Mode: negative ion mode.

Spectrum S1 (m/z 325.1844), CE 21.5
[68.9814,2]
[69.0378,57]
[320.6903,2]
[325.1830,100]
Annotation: Best ion formula, uncertain: C18H29O3S-. Eluted at 85 s.

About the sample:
Species: Solanum lycopersicum
MS platform: Thermo Q Exactive Plus Orbitrap
Material: roots
Extract: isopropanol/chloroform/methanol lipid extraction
Strain: Moneymaker
Method: C30 reversed phase, negative mode
Treatment: control (no waterlogging)
Sample: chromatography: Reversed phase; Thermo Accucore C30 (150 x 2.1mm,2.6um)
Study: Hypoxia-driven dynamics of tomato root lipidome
